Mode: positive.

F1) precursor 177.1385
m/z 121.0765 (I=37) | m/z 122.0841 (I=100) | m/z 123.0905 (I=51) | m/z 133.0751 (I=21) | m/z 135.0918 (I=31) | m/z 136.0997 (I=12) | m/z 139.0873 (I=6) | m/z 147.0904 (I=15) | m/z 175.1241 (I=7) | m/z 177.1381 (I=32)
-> Ion C11H17N2+, likely [M+H]+ of C11H16N2; structure open. Retention 1.4 min.
Fragment ions: 121.0765: C7H9N2+ (C4H8 lost); 122.0841: C7H10N2+•; 133.0751: C8H9N2+ (C3H8 lost); 135.0918: C8H11N2+ (C3H6 lost); 136.0997: C8H12N2+•; 177.1381: precursor

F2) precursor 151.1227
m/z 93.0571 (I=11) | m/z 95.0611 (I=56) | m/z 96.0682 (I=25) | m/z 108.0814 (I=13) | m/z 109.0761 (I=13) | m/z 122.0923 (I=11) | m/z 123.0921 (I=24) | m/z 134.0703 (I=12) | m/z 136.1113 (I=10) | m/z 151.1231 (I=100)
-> Best ion formula, uncertain: C9H15N2+. Retention 1.3 min.
Fragment ions: 93.0571: C6H7N+•; 95.0611: C5H7N2+ (C4H8 lost); 108.0814: C7H10N+ (C2H5N lost); 109.0761: C6H9N2+ (C3H6 lost); 123.0921: C7H11N2+ (C2H4 lost); 151.1231: precursor

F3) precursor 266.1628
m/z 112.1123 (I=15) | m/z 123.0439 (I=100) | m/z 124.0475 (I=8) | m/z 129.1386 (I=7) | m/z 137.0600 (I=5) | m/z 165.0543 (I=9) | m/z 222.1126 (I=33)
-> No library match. No confident formula. Small ions: 129.1386 C7H17N2+, 112.1123 C7H14N+. Retention 1.5 min.

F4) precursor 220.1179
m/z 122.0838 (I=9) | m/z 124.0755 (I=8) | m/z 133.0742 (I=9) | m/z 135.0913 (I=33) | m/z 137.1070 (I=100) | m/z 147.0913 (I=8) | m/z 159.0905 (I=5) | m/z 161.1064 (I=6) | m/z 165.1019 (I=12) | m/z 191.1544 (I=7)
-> The ion is C9H18NO5+. Some main peaks are unassigned, so the spectrum may be mixed. Retention 0.6 min.

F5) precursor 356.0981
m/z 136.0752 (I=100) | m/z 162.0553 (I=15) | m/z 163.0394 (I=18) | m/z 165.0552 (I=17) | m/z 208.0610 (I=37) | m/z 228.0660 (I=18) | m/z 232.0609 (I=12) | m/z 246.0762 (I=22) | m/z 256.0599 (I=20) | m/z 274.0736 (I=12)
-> Reads as metal adduct ion. Retention 1.1 min.

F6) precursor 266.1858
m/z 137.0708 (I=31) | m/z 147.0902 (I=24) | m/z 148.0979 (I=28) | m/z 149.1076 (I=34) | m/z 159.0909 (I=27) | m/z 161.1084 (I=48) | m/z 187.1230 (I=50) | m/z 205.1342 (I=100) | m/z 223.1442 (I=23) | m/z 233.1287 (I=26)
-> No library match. No confident formula. Small ions: 149.1076 C9H13N2+. Retention 1.3 min.

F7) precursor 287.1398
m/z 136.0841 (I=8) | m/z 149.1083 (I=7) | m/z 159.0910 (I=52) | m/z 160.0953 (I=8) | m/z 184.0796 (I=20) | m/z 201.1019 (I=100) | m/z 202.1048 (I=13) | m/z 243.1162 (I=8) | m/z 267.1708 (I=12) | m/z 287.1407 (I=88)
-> Ion C16H19N2O3+, likely [M+H]+ of C16H18N2O3; structure open. Retention 1.2 min.
Fragment ions: 159.0910: C10H11N2+; 201.1019: C12H13N2O+ (C4H6O2 lost); 287.1407: precursor

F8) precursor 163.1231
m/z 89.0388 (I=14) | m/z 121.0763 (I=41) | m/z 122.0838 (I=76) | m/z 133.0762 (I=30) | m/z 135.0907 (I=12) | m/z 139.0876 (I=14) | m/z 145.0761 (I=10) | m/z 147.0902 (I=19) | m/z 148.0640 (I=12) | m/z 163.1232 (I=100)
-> Ion C10H15N2+, likely [M+H]+ of C10H14N2; structure open. This scan alone may not settle the call. Retention 0.8 min.
Fragment ions: 89.0388: C7H5+ (C3H10N2 lost); 121.0763: C7H9N2+ (C3H6 lost); 122.0838: C7H10N2+•; 133.0762: C8H9N2+ (C2H6 lost); 135.0907: C8H11N2+ (C2H4 lost); 163.1232: precursor

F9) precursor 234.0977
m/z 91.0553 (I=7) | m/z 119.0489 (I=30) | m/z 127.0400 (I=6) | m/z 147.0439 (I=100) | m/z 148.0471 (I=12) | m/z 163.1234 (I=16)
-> Best ion formula, uncertain: C9H16NO6+. This scan alone may not settle the call. Retention 1.2 min.

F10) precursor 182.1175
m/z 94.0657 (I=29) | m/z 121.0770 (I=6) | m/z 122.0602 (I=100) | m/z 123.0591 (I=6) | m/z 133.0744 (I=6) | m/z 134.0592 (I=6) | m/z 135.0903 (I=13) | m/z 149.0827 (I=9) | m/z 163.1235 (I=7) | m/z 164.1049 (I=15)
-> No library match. Ranked ion formulas (unconfirmed): C10H16NO2+ (49% of fragment height). Top candidate: [M+H]+ of C10H15NO2. If C10H16NO2+: assigned ions: 134.0592 C8H8NO+, 122.0602 C7H8NO+, 94.0657 C6H8N+. Retention 1.2 min.

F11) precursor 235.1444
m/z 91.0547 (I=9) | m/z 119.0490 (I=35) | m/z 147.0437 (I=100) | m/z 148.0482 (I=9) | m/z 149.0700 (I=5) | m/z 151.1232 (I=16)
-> [M+H]+ of C13H18N2O2; best candidate, uncertain: Coumaroyl putrescin, NCCCCNC(=O)C=Cc1ccc(O)cc1. Class: Cinnamic acids and derivatives. Retention 1.2 min.
Structure candidates for C13H18N2O2 [M+H]+, most likely first: Coumaroyl putrescin, NCCCCNC(=O)C=Cc1ccc(O)cc1: 57%; something else: 43%
Fragment ions: 91.0547: C7H7+; 119.0490: C8H7O+; 147.0437: C9H7O2+ (C4H12N2 lost); 149.0700: C8H9N2O+ (C5H10O lost); 151.1232: C9H15N2+ (C4H4O2 lost)

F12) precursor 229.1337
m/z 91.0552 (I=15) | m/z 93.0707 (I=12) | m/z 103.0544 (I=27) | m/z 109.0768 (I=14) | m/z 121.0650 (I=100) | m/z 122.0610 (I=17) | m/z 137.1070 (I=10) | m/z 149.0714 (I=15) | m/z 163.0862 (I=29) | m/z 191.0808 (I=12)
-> Ion C14H17N2O+, likely [M+H]+ of C14H16N2O; structure open. Retention 0.7 min.
Fragment ions: 91.0552: C7H7+; 93.0707: C7H9+; 103.0544: C8H7+; 109.0768: C6H9N2+; 121.0650: C8H9O+; 137.1070: C8H13N2+ (C6H4O lost); 149.0714: C8H9N2O+ (C6H8 lost); 163.0862: C9H11N2O+ (C5H6 lost)

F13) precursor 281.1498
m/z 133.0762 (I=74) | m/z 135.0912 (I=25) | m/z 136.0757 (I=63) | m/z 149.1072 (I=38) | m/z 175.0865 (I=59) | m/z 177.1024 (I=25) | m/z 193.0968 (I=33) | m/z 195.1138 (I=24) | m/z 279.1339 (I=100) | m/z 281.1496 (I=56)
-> Best ion formula, uncertain: C14H21N2O4+. Retention 0.6 min.
Fragment ions: 133.0762: C8H9N2+; 135.0912: C8H11N2+; 136.0757: C8H10NO+; 149.1072: C9H13N2+; 175.0865: C10H11N2O+; 177.1024: C10H13N2O+; 193.0968: C10H13N2O2+ (C4H8O2 lost); 195.1138: C10H15N2O2+ (C4H6O2 lost); 281.1496: precursor

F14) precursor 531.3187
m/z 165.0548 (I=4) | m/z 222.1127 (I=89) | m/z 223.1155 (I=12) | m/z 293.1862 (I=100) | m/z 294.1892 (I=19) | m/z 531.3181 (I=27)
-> Likely Kukoamine A, O=C(CCc1ccc(O)c(O)c1)NCCCNCCCCNCCCNC(=O)CCc1ccc(O)c(O)c1 (C28H42N4O6, [M+H]+). Retention 1.6 min.
Structure candidates for C28H42N4O6 [M+H]+, most likely first: Kukoamine A, O=C(CCc1ccc(O)c(O)c1)NCCCNCCCCNCCCNC(=O)CCc1ccc(O)c(O)c1: 80%; Kukoamine B, NCCCN(CCCCNCCCNC(=O)CCc1ccc(O)c(O)c1)C(=O)CCc1ccc(O)c(O)c1: 14%; something else: 6%
Fragment ions: 165.0548: C9H9O3+; 222.1127: C12H16NO3+; 293.1862: C16H25N2O3+; 531.3181: precursor

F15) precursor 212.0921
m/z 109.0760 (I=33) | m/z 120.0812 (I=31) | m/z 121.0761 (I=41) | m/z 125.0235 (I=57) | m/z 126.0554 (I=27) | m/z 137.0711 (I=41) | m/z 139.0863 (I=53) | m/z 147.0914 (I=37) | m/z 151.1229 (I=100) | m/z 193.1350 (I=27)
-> Best ion formula, uncertain: C10H14NO4+. This ion alone may not settle the call. Some main peaks are unassigned, so the spectrum may be mixed. Retention 0.7 min.

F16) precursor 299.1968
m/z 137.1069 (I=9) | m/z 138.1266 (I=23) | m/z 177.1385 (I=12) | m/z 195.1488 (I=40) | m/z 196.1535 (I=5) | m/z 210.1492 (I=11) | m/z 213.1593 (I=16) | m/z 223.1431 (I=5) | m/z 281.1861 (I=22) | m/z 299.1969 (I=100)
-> Best ion formula, uncertain: C15H27N2O4+. Retention 1.2 min.
Fragment ions: 137.1069: C8H13N2+; 177.1385: C11H17N2+; 195.1488: C11H19N2O+; 210.1492: C12H20NO2+ (C3H7NO2 lost); 213.1593: C11H21N2O2+ (C4H6O2 lost); 223.1431: C12H19N2O2+ (C3H8O2 lost); 281.1861: C15H25N2O3+ (H2O lost); 299.1969: precursor

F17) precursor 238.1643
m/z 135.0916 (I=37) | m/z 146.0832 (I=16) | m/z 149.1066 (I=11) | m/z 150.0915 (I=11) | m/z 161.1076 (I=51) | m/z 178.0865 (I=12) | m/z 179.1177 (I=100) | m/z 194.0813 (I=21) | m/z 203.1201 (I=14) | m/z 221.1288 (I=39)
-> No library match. No confident formula. Small ions: 149.1066 C9H13N2+, 135.0916 C8H11N2+. Retention 0.8 min.

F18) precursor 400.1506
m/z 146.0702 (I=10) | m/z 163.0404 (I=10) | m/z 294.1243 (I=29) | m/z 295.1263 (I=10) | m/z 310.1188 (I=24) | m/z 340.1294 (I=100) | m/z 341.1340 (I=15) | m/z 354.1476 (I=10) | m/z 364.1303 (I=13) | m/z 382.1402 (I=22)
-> Ion C20H22N3O6+, likely [M+H]+ of C20H21N3O6; structure open. Retention 1.5 min.
Fragment ions: 294.1243: C17H16N3O2+; 310.1188: C17H16N3O3+ (C3H6O3 lost); 340.1294: C18H18N3O4+ (C2H4O2 lost); 364.1303: C20H18N3O4+ (2 H2O lost); 382.1402: C20H20N3O5+ (H2O lost)

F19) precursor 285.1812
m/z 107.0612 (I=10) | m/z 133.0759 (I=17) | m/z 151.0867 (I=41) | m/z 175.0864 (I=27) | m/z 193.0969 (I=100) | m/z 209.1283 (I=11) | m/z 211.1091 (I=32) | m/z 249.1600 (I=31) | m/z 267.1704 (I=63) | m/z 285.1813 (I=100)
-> Best ion formula, uncertain: C14H25N2O4+. Retention 1.2 min.
Fragment ions: 107.0612: C6H7N2+; 133.0759: C8H9N2+; 151.0867: C8H11N2O+; 209.1283: C11H17N2O2+ (C3H8O2 lost); 249.1600: C14H21N2O2+ (2 H2O lost); 267.1704: C14H23N2O3+ (H2O lost); 285.1813: precursor

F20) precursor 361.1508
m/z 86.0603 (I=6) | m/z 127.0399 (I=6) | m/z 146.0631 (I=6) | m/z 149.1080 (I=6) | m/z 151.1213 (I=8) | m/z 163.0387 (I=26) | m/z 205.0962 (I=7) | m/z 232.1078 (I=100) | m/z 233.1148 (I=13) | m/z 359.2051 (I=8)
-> Best ion formula, uncertain: C17H21N4O5+. Retention 1.5 min.
Fragment ions: 86.0603: C4H8NO+; 149.1080: C9H13N2+; 163.0387: C9H7O3+; 205.0962: C11H13N2O2+; 232.1078: C12H14N3O2+; 233.1148: C12H15N3O2+•

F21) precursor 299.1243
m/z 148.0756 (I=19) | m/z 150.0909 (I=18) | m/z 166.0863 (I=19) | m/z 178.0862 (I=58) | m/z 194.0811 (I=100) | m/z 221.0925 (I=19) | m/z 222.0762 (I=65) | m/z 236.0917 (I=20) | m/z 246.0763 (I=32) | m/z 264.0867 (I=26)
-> Best ion formula, uncertain: C13H19N2O6+. Retention 0.9 min.
Fragment ions: 148.0756: C9H10NO+; 150.0909: C9H12NO+; 166.0863: C9H12NO2+; 178.0862: C10H12NO2+; 194.0811: C10H12NO3+; 221.0925: C11H13N2O3+ (C2H6O3 lost); 222.0762: C11H12NO4+ (C2H7NO2 lost); 236.0917: C12H14NO4+ (CH5NO2 lost); 246.0763: C13H12NO4+ (2 H2O + NH3 lost); 264.0867: C13H14NO5+ (H2O + NH3 lost)

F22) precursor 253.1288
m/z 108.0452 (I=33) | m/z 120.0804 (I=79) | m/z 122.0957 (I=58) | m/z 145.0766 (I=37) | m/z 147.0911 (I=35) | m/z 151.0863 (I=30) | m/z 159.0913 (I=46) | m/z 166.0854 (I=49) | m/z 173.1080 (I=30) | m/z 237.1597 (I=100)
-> Best ion formula, uncertain: C11H17N4O3+. This scan alone may not settle the call. Retention 0.7 min.
Fragment ions: 108.0452: C6H6NO+; 120.0804: C8H10N+; 122.0957: C8H12N+; 145.0766: C9H9N2+; 147.0911: C9H11N2+; 151.0863: C8H11N2O+; 159.0913: C10H11N2+ (CH6N2O3 lost); 166.0854: C9H12NO2+ (C2H5N3O lost)

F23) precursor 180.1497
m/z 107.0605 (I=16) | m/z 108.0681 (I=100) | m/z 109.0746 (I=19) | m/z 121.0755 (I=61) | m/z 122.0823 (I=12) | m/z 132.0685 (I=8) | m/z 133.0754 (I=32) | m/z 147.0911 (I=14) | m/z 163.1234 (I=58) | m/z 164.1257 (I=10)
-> Ion C10H18N3+, likely [M+H]+ of C10H17N3; structure open. Retention 0.9 min.
Fragment ions: 107.0605: C6H7N2+ (C4H11N lost); 108.0681: C6H8N2+•; 121.0755: C7H9N2+ (C3H9N lost); 163.1234: C10H15N2+ (NH3 lost)

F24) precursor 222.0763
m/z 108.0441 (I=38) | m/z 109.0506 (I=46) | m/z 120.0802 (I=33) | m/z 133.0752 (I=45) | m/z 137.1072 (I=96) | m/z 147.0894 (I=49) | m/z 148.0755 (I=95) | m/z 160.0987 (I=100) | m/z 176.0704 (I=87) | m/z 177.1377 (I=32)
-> The ion is C11H12NO4+. This scan alone may not settle the call. Some main peaks are unassigned, so the spectrum may be mixed. Retention 0.9 min.

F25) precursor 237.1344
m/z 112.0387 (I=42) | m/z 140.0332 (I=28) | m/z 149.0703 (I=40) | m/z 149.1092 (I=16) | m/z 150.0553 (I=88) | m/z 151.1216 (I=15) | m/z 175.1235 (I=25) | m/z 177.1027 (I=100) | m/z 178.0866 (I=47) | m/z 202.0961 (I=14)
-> Best ion formula, uncertain: C11H17N4O2+. This spectrum alone may not be enough to confirm it. Retention 1.5 min.
Fragment ions: 112.0387: C5H6NO2+; 140.0332: C4H4N4O2+•; 149.0703: C8H9N2O+ (C3H8N2O lost); 150.0553: C8H8NO2+ (C3H9N3 lost); 177.1027: C10H13N2O+ (CH4N2O lost); 178.0866: C10H12NO2+ (CH5N3 lost)

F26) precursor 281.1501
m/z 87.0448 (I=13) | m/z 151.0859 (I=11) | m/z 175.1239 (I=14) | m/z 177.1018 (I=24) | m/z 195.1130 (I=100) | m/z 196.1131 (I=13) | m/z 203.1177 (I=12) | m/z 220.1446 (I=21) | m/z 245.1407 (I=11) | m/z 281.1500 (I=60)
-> Best ion formula, uncertain: C14H21N2O4+. Retention 1.1 min.
Fragment ions: 87.0448: C4H7O2+; 151.0859: C8H11N2O+; 175.1239: C11H15N2+; 177.1018: C10H13N2O+; 195.1130: C10H15N2O2+ (C4H6O2 lost); 203.1177: C12H15N2O+ (C2H6O3 lost); 281.1500: precursor

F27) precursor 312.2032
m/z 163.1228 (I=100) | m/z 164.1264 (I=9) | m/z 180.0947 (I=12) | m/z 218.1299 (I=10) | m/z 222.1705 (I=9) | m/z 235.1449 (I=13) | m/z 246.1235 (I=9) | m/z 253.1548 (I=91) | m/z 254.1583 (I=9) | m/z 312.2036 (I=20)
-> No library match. Ranked ion formulas (unconfirmed): C14H26N5O3+ (79% of fragment height). Top candidate: [M+H]+ of C14H25N5O3. If C14H26N5O3+: fragments: 253.1548 C13H21N2O3+, 235.1449 C13H19N2O2+, 222.1705 C11H20N5+, 218.1299 C12H16N3O+, 163.1228 C10H15N2+. Retention 0.7 min.

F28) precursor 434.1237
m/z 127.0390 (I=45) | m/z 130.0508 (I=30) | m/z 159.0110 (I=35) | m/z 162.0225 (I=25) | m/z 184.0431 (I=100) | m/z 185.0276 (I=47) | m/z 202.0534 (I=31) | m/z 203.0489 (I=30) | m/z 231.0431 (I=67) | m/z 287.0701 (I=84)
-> Ion C16H24N3O9S+, likely [M+H]+ of C16H23N3O9S; structure open. Class: Carboxylic acids and derivatives. Retention 0.8 min.
Fragment ions: 127.0390: C6H7O3+; 130.0508: C5H8NO3+; 159.0110: C6H7O3S+; 162.0225: C5H8NO3S+; 184.0431: C8H10NO2S+; 202.0534: C8H12NO3S+; 231.0431: C8H11N2O4S+; 287.0701: C11H15N2O5S+

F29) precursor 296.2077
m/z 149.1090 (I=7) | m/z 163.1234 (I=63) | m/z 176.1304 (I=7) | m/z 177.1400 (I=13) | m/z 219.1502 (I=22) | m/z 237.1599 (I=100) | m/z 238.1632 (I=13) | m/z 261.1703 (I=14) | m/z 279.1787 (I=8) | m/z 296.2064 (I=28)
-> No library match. No confident formula. Precursor loses H2O + NH3 to 261.1703. Retention 1.3 min.

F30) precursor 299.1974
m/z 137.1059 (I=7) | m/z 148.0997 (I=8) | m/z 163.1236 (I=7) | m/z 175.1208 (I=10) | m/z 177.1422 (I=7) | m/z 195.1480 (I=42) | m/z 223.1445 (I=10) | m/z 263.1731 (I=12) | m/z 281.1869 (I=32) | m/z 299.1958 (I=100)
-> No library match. Ranked ion formulas (unconfirmed): C15H27N2O4+ (57% of fragment height). Top candidate: [M+H]+ of C15H26N2O4. If C15H27N2O4+: main product ions: 281.1869 C15H25N2O3+, 223.1445 C12H19N2O2+, 195.1480 C11H19N2O+, 163.1236 C10H15N2+. Precursor loses H2O to 281.1869. Retention 1.6 min.

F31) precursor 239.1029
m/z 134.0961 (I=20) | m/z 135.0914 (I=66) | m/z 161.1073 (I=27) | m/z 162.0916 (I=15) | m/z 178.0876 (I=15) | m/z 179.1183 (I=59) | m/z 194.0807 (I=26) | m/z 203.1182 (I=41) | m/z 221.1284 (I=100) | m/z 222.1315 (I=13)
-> Ion C11H15N2O4+, likely [M+H]+ of C11H14N2O4; structure open. Retention 0.9 min.
Fragment ions: 134.0961: C9H12N+; 135.0914: C8H11N2+; 161.1073: C10H13N2+ (CH2O4 lost); 162.0916: C10H12NO+ (CH3NO3 lost); 194.0807: C10H12NO3+ (CH3NO lost)

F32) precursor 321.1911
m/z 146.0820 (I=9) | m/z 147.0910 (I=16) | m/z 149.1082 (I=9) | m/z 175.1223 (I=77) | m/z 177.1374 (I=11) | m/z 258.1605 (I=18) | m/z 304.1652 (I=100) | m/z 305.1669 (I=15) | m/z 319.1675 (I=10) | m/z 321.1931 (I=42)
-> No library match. Ranked ion formulas (unconfirmed): C16H25N4O3+ (71% of fragment height). Top candidate: [M+H]+ of C16H24N4O3. If C16H25N4O3+: assigned ions: 304.1652 C16H22N3O3+, 258.1605 C15H20N3O+, 175.1223 C11H15N2+, 149.1082 C9H13N2+, 147.0910 C9H11N2+, 146.0820 C6H12NO3+. Precursor loses NH3 to 304.1652. Retention 1.4 min.

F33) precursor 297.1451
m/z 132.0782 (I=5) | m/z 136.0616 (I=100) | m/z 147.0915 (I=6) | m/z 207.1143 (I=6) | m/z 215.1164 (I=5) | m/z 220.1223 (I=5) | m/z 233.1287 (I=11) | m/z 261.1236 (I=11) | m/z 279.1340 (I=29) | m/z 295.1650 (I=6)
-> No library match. No confident formula. Precursor loses H2O to 279.1340, 2 H2O to 261.1236, CH2O2 + H2O to 233.1287. Small ions: 147.0915 C9H11N2+. Retention 1.0 min.

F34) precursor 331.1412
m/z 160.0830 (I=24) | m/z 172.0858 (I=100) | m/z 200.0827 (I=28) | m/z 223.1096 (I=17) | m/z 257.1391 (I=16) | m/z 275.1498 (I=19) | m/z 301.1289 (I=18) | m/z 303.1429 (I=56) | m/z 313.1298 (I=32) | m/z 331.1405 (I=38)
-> Best ion formula, uncertain: C16H19N4O4+. This scan alone may not settle the call. Retention 1.4 min.

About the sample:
Organism: Solanum tuberosum
Mass spectrometer: maXis
Preparation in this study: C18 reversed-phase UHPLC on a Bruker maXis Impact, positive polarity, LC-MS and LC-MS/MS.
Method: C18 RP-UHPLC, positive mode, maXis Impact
Data set: Food potato 2018
